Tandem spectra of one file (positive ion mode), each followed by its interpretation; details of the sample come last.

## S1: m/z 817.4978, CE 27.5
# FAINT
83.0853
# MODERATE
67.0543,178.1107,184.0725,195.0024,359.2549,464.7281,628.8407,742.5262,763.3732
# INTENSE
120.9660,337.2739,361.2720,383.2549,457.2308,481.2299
Ion formula probably C44H75NaO10P+. Eluted at 11.9 min.

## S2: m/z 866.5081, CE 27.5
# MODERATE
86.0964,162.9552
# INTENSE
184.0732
Probably PC 40:9, C48H78NO8P, as [M+K]+. This ion alone may not settle the call. Eluted at 12.7 min.

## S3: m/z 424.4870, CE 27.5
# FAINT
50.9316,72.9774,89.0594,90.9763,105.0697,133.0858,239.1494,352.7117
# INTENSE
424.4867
Fragments with one fitting formula: 133.0858 C6H13O3+, 105.0697 C8H9+, 89.0594 C4H9O2+. Commonly read as 133.0858 (polyethylene glycol unit), 89.0594 (polyethylene glycol unit), though other structures fit. Eluted at 11.4 min.

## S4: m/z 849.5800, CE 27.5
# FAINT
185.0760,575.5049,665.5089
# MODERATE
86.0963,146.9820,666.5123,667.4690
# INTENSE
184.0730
Ion formula probably C48H83NO9P+. The selected precursor is its M+1 isotope peak. Eluted at 12.7 min.

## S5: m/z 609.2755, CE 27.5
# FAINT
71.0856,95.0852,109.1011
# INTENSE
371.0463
Ranked ion formulas (unconfirmed): C35H40F3N2O2S+ 0.33. Eluted at 12.8 min.

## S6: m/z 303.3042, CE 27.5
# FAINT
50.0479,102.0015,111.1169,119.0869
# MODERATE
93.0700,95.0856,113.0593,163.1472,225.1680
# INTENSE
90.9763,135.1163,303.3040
Ion formula C22H39+; adduct and structure open. This scan alone may not settle the call. Eluted at 12.4 min.

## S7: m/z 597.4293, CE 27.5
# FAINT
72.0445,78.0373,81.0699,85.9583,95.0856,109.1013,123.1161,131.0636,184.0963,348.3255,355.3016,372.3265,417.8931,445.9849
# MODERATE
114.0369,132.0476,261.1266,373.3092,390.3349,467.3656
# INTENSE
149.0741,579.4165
Fragments with one fitting formula: 109.1013 C8H13+, 81.0699 C6H9+, 72.0445 C3H6NO+. Ranked ion formulas (unconfirmed): C33H61N2O5S+ 0.20. Eluted at 11.2 min.

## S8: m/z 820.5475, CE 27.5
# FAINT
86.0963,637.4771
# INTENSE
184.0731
Probably PC 38:7;O, C46H78NO9P, as [M+H]+. Eluted at 12.8 min.

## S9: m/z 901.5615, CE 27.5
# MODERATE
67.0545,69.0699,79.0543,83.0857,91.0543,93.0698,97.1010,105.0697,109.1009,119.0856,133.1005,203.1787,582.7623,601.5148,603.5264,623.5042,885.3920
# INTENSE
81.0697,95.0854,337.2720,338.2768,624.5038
Ion formula C47H83NO13P+; adduct and structure open. The selected precursor is its M+1 isotope peak. Eluted at 12.8 min.

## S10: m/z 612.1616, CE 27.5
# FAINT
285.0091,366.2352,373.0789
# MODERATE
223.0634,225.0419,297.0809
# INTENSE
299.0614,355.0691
Reads as siloxane background ion. Eluted at 12.7 min.

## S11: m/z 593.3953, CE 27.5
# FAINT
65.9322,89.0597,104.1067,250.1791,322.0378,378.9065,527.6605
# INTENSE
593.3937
Fragments with one fitting formula: 104.1067 C5H14NO+, 89.0597 C4H9O2+. Commonly read as 104.1067 (choline), 89.0597 (polyethylene glycol unit), though other structures fit. Eluted at 12.3 min.

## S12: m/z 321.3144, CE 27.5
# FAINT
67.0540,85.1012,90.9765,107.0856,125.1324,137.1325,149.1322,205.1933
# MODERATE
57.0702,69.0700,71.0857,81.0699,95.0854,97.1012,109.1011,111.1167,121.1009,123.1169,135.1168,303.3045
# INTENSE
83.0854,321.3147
Precursor loses H2O to 303.3045. Ion formula C22H41O+; adduct and structure open. This scan alone may not settle the call. Eluted at 12.5 min.

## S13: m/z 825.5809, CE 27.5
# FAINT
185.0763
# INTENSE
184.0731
Probably PC 38:5;O, C46H82NO9P, as [M+H]+. The selected precursor is its M+1 isotope peak. Eluted at 12.7 min.

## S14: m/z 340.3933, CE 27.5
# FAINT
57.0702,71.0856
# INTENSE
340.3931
Ion formula probably C23H50N+. Eluted at 10.9 min.

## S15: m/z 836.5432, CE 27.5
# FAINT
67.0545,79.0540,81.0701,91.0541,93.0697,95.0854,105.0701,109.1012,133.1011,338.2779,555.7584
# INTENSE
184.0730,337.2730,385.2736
Ion C46H79NO10P+, likely [M+H]+ of C46H78NO10P; structure open. Eluted at 11.4 min.

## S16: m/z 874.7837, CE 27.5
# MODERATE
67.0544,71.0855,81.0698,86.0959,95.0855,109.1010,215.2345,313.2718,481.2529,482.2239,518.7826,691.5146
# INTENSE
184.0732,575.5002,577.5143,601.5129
Fragments with one fitting formula: 109.1010 C8H13+, 95.0855 C7H11+, 81.0698 C6H9+, 71.0855 C5H11+, 67.0544 C5H7+. Eluted at 12.8 min.

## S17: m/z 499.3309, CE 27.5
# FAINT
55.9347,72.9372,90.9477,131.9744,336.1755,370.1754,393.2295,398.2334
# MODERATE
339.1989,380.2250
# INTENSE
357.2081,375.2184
Ranked ion formulas (unconfirmed): C25H47N4O4S+ 0.54; C33H43N2O2+ 0.24. The first would be C25H46N4O4S as [M+H]+. Eluted at 12.7 min.

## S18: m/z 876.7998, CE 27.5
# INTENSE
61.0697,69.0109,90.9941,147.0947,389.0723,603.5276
Ion formula probably C55H106NO6+. Much of the strong signal is not assigned to this ion. Eluted at 11.5 min.

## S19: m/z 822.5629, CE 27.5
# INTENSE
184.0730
Probably PC 38:6;O, C46H80NO9P, as [M+H]+. Eluted at 11.1 min.

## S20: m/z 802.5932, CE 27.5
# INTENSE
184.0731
Probably PC 36:2;O, C44H84NO9P, as [M+H]+. Eluted at 12.5 min.

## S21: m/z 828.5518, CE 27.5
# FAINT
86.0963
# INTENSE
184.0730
Probably PC 40:9, C48H78NO8P, as [M+H]+. Eluted at 12.6 min.

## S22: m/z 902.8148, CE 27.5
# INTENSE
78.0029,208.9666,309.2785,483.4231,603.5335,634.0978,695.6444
Ion formula C57H108NO6+; adduct and structure open. The spectrum may be mixed. Eluted at 12.0 min.

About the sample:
MS platform: Thermo Q Exactive Orbitrap
Study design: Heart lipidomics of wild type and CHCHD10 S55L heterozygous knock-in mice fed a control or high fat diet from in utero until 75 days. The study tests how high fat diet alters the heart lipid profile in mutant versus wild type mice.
Method: positive mode
Run type: pooled QC
Run details: sample source: Heart; treatment: High Fat Diet; genotype: WT
Data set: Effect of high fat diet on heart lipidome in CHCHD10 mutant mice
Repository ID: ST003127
